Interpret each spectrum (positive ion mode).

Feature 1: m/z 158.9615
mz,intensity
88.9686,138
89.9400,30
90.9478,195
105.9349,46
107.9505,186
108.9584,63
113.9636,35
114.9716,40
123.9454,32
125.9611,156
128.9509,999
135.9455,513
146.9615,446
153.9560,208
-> Likely inorganic or metal-containing ion. RT 31 s.

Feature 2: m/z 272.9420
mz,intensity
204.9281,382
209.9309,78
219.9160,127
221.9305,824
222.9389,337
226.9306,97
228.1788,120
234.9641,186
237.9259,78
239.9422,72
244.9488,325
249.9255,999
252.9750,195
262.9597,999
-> Likely inorganic or metal-containing ion. RT 34 s.

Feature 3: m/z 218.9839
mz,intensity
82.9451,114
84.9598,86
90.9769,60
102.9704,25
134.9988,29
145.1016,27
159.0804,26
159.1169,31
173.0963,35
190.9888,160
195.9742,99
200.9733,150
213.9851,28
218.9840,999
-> Likely inorganic or metal-containing ion. A better scan would help confirm this. RT 34 s.

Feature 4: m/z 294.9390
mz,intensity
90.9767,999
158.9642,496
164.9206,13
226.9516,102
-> Likely inorganic or metal-containing ion. RT 37 s.

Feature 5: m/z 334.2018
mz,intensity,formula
160.0970,39,C7H14NO3+
235.0957,21,C13H15O4+
236.1779,18,C15H24O2+•
253.0713,22,
263.0917,18,
271.0810,15,
281.1020,29,
299.0760,18,
299.1122,23,
316.1205,16,
316.1571,17,
316.1918,17,C19H26NO3+
317.1179,16,
334.2018,999,precursor
-> Likely formula C19H27NO4 ([M+H]+, ion C19H28NO4+). A better scan would help confirm this. RT 44 s.

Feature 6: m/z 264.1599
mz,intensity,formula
144.0656,18,C6H10NO3+
160.1120,11,C11H14N+
190.1224,12,C12H16NO+
202.1227,10,C13H16NO+
204.1024,11,C12H14NO2+
204.1381,11,C13H18NO+
214.1065,9,
218.1176,23,C13H16NO2+
220.1321,13,
228.1036,8,
232.1179,9,
246.1128,72,
246.1501,31,C15H20NO2+
264.1597,999,precursor
-> Composition C15H22NO3+; not identified further. RT 39 s.

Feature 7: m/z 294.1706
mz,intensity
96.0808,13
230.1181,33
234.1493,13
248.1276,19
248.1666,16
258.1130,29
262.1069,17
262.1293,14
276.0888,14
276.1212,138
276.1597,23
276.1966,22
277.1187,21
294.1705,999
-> Composition C16H24NO4+; not identified further. A better scan would help confirm this. RT 43 s.

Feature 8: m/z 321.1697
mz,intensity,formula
159.1170,567,C12H15+
171.1169,585,C13H15+
187.1116,592,C13H15O+
215.1068,663,C14H15O2+
215.1432,524,C15H19O+
229.1223,572,C15H17O2+
247.1335,526,C15H19O3+
257.1172,626,C16H17O3+
257.1544,525,C17H21O2+
275.1284,785,C16H19O4+
285.1495,554,C18H21O3+
303.1234,922,
303.1597,999,C18H23O4+
321.1714,776,precursor
-> Likely formula C18H24O5 ([M+H]+, ion C18H25O5+). RT 4 s.

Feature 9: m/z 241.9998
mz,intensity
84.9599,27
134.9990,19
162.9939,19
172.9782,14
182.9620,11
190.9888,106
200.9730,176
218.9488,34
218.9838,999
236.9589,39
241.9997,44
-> Likely inorganic or metal-containing ion. RT 34 s.

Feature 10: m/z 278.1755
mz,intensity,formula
144.0804,13,C10H10N+
158.0815,51,C7H12NO3+
204.1023,13,C12H14NO2+
218.1182,18,C13H16NO2+
225.0750,15,
232.0969,13,
232.1332,20,C14H18NO2+
234.1468,12,
243.0857,15,
246.1132,22,
260.0927,55,
260.1293,51,
260.1658,33,C16H22NO2+
278.1757,999,precursor
-> Best ion formula, uncertain: C16H24NO3+. RT 45 s.

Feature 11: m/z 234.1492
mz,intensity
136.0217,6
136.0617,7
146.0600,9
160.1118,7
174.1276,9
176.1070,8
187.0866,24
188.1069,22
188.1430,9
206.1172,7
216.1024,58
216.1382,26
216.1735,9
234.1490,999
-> Composition C14H20NO2+; not identified further. RT 40 s.

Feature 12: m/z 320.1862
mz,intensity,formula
176.1435,15,C12H18N+
206.0504,14,
221.0801,10,
230.1542,35,C15H20NO+
239.0914,9,
246.1490,16,C15H20NO2+
258.1494,18,C16H20NO2+
267.0866,14,
276.1612,10,
285.0966,15,
302.1412,28,
302.1762,23,C18H24NO3+
303.1058,9,
320.1862,999,precursor
-> Best ion formula, uncertain: C18H26NO4+. RT 42 s.

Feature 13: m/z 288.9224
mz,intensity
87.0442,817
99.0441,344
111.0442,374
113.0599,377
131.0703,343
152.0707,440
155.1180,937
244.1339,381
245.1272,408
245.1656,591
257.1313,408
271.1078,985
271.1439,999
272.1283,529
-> Likely inorganic or metal-containing ion. A better scan would help confirm this. RT 39 s.

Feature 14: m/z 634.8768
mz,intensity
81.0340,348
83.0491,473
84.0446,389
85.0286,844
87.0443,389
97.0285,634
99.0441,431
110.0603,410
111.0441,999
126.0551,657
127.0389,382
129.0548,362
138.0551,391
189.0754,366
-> Likely inorganic or metal-containing ion. A better scan would help confirm this. RT 38 s.

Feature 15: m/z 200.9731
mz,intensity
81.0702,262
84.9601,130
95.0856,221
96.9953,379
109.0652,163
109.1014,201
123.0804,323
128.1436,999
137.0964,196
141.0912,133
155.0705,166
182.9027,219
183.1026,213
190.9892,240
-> Reads as calcium adduct ion (CaC8H3NO3+). A better scan would help confirm this. RT 35 s.

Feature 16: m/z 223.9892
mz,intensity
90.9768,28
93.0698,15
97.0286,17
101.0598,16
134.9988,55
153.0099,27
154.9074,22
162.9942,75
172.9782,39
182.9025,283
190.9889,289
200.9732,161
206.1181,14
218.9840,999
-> Likely inorganic or metal-containing ion. RT 35 s.

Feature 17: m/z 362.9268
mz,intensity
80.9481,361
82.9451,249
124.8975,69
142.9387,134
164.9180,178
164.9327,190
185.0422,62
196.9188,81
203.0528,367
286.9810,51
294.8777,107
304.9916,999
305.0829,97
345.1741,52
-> Likely inorganic or metal-containing ion. RT 38 s.

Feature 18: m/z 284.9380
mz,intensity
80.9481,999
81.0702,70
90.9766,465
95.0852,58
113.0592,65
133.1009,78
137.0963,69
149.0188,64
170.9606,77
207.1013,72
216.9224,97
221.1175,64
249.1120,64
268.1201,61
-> Likely inorganic or metal-containing ion. RT 36 s.

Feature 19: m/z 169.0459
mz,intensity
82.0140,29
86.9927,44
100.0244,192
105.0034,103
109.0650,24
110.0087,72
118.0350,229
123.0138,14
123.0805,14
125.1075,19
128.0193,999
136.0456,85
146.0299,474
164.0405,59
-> Reads as magnesium adduct ion (MgC5H9N2O3+). A better scan would help confirm this. RT 33 s.

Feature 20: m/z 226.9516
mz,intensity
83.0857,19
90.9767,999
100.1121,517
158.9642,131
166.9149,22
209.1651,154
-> Reads as salt cluster ion (C3H3O6Na4+). A better scan would help confirm this. RT 37 s.

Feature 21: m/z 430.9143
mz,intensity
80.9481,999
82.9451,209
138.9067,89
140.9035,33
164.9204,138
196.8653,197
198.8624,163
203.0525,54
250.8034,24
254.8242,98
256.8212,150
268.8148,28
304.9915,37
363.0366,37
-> Likely inorganic or metal-containing ion. RT 38 s.

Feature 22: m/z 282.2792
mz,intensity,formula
81.0701,217,C6H9+
83.0858,310,C6H11+
95.0857,266,C7H11+
97.1013,309,C7H13+
109.1014,182,C8H13+
111.1165,209,C8H15+
121.1012,177,C9H13+
125.0962,159,C8H13O+
135.1168,237,C10H15+
149.1327,197,C11H17+
247.2415,299,C18H31+
264.1262,171,
265.2530,237,C18H33O+
282.2791,999,precursor
-> A weak lead: FA 18:1 amide, C18H35NO, [M+H]+. RT 7 s.

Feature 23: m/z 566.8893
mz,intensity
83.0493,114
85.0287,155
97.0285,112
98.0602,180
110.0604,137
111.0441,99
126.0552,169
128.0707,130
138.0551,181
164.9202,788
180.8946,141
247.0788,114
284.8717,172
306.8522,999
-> Likely inorganic or metal-containing ion. A better scan would help confirm this. RT 38 s.

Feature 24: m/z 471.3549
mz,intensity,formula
100.1122,283,C6H14N+
114.0915,49,C6H12NO+
182.1540,37,C11H20NO+
189.0740,30,
209.1651,142,C12H21N2O+
210.1491,207,C12H20NO2+
227.1756,67,C12H23N2O2+
228.1596,79,C12H22NO3+
245.1862,48,C12H25N2O3+
358.2691,29,C18H36N3O4+
435.3330,27,C24H43N4O3+
436.1329,32,
453.3442,92,C24H45N4O4+
471.3545,999,precursor
-> Tentatively NCCCCCCNC(=O)CCCCC(=O)NCCCCCCNC(=O)CCCCC(=O)O or a related isomer (C24H46N4O5, [M+H]+). RT 43 s.
Ranked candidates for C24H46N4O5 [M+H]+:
NCCCCCCNC(=O)CCCCC(=O)NCCCCCCNC(=O)CCCCC(=O)O: 0.22
none of these: 0.78

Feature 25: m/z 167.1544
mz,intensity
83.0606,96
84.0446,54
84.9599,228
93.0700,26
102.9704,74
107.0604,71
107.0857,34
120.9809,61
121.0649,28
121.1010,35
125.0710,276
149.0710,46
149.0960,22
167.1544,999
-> Best ion formula, uncertain: C10H19N2+. This spectrum alone may not be enough to confirm it. RT 32 s.

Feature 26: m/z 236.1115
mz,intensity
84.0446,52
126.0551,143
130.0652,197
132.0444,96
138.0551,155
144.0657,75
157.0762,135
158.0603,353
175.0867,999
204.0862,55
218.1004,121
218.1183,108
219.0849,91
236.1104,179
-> Mass differences fit H2O to 218.1004. Fragments with one fitting formula: 144.0657 C6H10NO3+, 130.0652 C9H8N+, 84.0446 C4H6NO+. Possible markers: 130.0652 (indole methylene). No confident formula. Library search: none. RT 44 s.

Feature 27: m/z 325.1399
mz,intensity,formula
81.0337,96,C5H5O+
85.0286,94,C4H5O2+
136.0755,65,C8H10NO+
261.1225,78,
262.1081,89,C14H16NO4+
279.1344,121,C14H19N2O4+
289.1178,120,C15H17N2O4+
289.1543,79,
290.1032,75,C15H16NO5+
307.0932,101,
307.1295,431,C15H19N2O5+
307.1664,128,
308.1119,233,
325.1408,999,precursor
-> Likely formula C15H20N2O6 ([M+H]+, ion C15H21N2O6+). RT 45 s.

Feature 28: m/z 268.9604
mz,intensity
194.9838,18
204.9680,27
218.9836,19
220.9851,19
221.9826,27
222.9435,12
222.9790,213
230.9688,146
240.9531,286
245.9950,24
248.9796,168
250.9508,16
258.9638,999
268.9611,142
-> Likely inorganic or metal-containing ion. RT 34 s.

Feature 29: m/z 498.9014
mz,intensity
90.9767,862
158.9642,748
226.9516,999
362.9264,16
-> Reads as salt cluster ion (C7H3O10F6Na6+). RT 36 s.

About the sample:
Source given for the study: environmental samples
Mass spectrometer: Q Exactive
Study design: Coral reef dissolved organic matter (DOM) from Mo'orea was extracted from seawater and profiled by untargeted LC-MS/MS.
Setting: coral reef, Mo'orea
Material: seawater DOM (PPL extract)
Method: Q Exactive LC-MS/MS, PPL extract
Study: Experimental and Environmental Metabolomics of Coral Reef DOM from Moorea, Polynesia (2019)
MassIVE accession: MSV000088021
